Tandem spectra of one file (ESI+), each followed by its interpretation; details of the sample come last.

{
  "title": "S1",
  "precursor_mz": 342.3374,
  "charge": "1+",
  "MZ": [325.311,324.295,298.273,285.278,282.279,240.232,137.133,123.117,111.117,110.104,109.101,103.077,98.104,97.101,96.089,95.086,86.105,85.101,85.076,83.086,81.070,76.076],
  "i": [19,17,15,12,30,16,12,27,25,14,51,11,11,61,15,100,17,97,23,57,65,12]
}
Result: [M+H]+ of C21H43NO2; a weak lead is NAE 19:0, CCCCCCCCCCCCCCCCCCC(=O)NCCO or something close to it. A better scan would help confirm this. (p = 0.50). Elutes at 7.9 min.
Peak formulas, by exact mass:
- 325.311: C21H41O2+ (NH3 lost)
- 298.273: C18H36NO2+ (C3H8 lost)
- 285.278: C18H37O2+ (C3H7N lost)
- 282.279: C18H36NO+ (C3H8O lost)
- 240.232: C15H30NO+
- 137.133: C10H17+
- 111.117: C8H15+
- 109.101: C8H13+
- 97.101: C7H13+
- 95.086: C7H11+
- 85.101: C6H13+
- 83.086: C6H11+
- 81.070: C6H9+
- 76.076: C3H10NO+
Structure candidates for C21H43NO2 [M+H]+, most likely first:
- NAE 19:0, CCCCCCCCCCCCCCCCCCC(=O)NCCO, p=0.31
- none of these, p=0.69

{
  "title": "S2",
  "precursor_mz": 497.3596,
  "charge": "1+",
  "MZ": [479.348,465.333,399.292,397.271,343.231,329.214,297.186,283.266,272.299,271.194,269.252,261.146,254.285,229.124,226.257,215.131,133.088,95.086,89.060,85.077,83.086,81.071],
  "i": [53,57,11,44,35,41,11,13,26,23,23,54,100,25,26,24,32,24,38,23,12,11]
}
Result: Tentative composition C30H50NaO4+. Elutes at 8.1 min.

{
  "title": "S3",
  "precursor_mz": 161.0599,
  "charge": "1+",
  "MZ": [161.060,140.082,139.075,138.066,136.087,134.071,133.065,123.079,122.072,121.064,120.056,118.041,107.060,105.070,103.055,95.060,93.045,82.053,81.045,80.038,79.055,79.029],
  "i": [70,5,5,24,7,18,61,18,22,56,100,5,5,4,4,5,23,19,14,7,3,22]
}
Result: The ion is C10H9O2+. Elutes at 7.9 min.

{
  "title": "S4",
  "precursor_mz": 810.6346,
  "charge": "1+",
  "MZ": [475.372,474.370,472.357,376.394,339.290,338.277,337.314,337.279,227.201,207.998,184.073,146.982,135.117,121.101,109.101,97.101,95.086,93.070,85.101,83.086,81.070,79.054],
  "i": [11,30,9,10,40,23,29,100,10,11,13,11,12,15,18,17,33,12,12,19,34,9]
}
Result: The ion is C47H89NO7P+. Likely class: Glycerophospholipids. (p = 0.92). Elutes at 8.2 min.
Peak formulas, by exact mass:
- 474.370: C26H53NO4P+
- 472.357: C26H51NO4P+
- 376.394: C26H50N+
- 339.290: C21H39O3+
- 227.201: C14H27O2+
- 184.073: C5H15NO4P+
- 109.101: C8H13+
- 97.101: C7H13+
- 95.086: C7H11+
- 93.070: C7H9+
- 85.101: C6H13+
- 83.086: C6H11+
- 81.070: C6H9+
- 79.054: C6H7+

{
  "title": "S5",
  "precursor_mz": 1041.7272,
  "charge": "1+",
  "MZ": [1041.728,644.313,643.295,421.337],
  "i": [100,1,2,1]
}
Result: Tentative composition C52H106NaO18+. Another ion of the same compound would help confirm this. Elutes at 8.3 min.

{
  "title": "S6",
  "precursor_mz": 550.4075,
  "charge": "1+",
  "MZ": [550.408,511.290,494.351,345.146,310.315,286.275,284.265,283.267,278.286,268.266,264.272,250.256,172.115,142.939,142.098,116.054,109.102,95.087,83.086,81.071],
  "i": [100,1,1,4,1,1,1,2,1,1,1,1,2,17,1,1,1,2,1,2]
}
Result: By mass alone: 83.086 C6H11+, 81.071 C6H9+. Formula: undetermined. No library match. Elutes at 8.1 min.

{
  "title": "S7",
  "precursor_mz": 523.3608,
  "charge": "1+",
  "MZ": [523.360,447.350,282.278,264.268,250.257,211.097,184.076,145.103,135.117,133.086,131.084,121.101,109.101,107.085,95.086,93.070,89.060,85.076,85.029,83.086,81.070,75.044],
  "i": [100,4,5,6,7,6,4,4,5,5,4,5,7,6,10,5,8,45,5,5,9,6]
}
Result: By mass alone: 109.101 C8H13+, 107.085 C8H11+, 95.086 C7H11+, 93.070 C7H9+, 89.060 C4H9O2+, 85.076 C4H9N2+, 85.029 C4H5O2+, 83.086 C6H11+, 81.070 C6H9+, 75.044 C3H7O2+. Possible markers: 89.060 (polyethylene glycol unit). Formula: undetermined. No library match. Elutes at 7.9 min.

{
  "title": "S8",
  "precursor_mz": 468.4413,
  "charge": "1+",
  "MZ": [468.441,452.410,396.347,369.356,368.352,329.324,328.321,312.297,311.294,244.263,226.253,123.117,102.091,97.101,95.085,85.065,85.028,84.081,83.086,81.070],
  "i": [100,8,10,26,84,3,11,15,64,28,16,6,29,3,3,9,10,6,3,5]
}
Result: Tentative composition C29H58NO3+. (p = 0.78). Elutes at 8.1 min.
Peak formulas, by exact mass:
- 468.441: C29H58NO3+ precursor
- 452.410: C28H54NO3+ (CH4 lost)
- 396.347: C24H46NO3+ (C5H12 lost)
- 368.352: C23H46NO2+
- 328.321: C20H42NO2+
- 311.294: C20H39O2+
- 244.263: C15H34NO+
- 226.253: C15H32N+
- 102.091: C5H12NO+
- 85.065: C5H9O+
- 85.028: C4H5O2+
- 84.081: C5H10N+
- 83.086: C6H11+
- 81.070: C6H9+
Structure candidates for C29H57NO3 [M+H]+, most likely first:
- CCCCCCCCCCCCCCCCCC(=O)OCCN1C(C)(C)CC(O)CC1(C)C, p=0.30
- none of these, p=0.70

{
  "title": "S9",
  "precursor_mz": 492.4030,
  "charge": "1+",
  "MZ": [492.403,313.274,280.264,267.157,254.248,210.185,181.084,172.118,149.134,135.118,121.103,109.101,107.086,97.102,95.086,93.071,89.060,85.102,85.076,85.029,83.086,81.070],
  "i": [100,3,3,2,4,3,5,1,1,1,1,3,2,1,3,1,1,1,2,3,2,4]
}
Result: Tentative composition C30H54NO4+. Likely class: Prenol lipids. A better scan would help confirm this. (p = 0.89). Elutes at 8.1 min.
Peak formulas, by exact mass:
- 492.403: C30H54NO4+ precursor
- 313.274: C19H37O3+
- 280.264: C18H34NO+
- 267.157: C15H23O4+
- 254.248: C16H32NO+
- 210.185: C13H24NO+
- 109.101: C8H13+
- 107.086: C8H11+
- 95.086: C7H11+
- 93.071: C7H9+
- 85.102: C6H13+
- 85.029: C4H5O2+
- 83.086: C6H11+
- 81.070: C6H9+

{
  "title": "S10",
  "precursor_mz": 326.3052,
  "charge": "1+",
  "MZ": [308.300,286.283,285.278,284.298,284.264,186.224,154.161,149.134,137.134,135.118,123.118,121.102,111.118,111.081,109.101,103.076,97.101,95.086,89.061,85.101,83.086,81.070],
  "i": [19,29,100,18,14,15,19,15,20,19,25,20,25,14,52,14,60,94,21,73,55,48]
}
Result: Candidate ion formulas, none certain: C20H40NO2+ 0.78. If right, neutral C20H39NO2, [M+H]+. Under C20H40NO2+: fragment formulas: 285.278 C18H37O2+, 111.081 C7H11O+, 109.101 C8H13+, 103.076 C5H11O2+, 97.101 C7H13+, 95.086 C7H11+, 85.101 C6H13+, 83.086 C6H11+, 81.070 C6H9+. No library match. Elutes at 8.3 min.

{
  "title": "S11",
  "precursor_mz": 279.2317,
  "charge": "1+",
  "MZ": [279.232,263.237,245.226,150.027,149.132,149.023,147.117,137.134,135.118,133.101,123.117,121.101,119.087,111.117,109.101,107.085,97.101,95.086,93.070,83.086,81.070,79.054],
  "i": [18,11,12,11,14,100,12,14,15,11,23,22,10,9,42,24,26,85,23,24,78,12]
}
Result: The ion is C18H31O2+. (p = 1.00). Elutes at 7.9 min.
Peak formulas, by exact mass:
- 279.232: C18H31O2+ precursor
- 149.132: C11H17+
- 147.117: C11H15+
- 133.101: C10H13+
- 111.117: C8H15+
- 109.101: C8H13+
- 107.085: C8H11+
- 97.101: C7H13+
- 95.086: C7H11+
- 93.070: C7H9+
- 83.086: C6H11+
- 81.070: C6H9+
- 79.054: C6H7+

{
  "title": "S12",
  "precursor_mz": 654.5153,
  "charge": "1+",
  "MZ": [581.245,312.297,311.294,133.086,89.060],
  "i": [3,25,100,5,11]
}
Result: [M+NH4]+ of C34H68O10; probably CCCCCCCCCCCCCCCCCC(=O)OCCOCCOCCOCCOCCOCCOCCOCCO or a near isomer. Likely class: Fatty Acyls. (p = 0.73). Elutes at 8.2 min.
Peak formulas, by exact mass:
- 311.294: C20H39O2+
Structure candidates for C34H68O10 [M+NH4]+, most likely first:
- CCCCCCCCCCCCCCCCCC(=O)OCCOCCOCCOCCOCCOCCOCCOCCO, p=0.73
- none of these, p=0.27

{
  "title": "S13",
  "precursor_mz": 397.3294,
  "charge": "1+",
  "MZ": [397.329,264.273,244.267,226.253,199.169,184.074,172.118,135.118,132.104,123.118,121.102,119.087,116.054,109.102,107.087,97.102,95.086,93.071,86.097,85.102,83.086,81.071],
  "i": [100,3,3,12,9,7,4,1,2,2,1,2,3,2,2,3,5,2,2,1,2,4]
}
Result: Possibly a dimer of the ion at 199.169. By mass alone: 119.087 C9H11+, 97.102 C7H13+, 95.086 C7H11+, 93.071 C7H9+, 86.097 C5H12N+, 85.102 C6H13+, 83.086 C6H11+, 81.071 C6H9+. Formula: undetermined. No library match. Elutes at 8.1 min.

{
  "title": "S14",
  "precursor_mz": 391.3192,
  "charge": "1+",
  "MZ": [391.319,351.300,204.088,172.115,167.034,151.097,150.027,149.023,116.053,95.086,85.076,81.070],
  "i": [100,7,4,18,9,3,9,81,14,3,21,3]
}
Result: The ion is C23H44NaO3+. Another ion of the same compound would help confirm this. Elutes at 8.0 min.

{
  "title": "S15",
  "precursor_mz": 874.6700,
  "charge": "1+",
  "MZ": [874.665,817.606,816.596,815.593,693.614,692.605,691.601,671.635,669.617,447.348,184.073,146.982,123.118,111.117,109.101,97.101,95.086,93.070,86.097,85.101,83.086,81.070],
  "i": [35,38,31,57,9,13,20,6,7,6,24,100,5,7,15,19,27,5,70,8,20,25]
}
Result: Precursor loses C3H9N to 815.593. By mass alone: 111.117 C8H15+, 109.101 C8H13+, 97.101 C7H13+, 95.086 C7H11+, 93.070 C7H9+, 86.097 C5H12N+, 85.101 C6H13+, 83.086 C6H11+, 81.070 C6H9+. Formula: undetermined. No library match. Elutes at 8.3 min.

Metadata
Listed for the study as a whole: Homo sapiens, Propionibacterium acnes
Acquired on: Q Exactive
Study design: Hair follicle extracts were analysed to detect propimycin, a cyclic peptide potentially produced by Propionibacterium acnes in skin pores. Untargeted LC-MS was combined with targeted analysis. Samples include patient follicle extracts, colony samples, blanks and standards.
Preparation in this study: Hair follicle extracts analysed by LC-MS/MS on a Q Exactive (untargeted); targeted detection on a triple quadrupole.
Data set: hair follicles propimycin detection
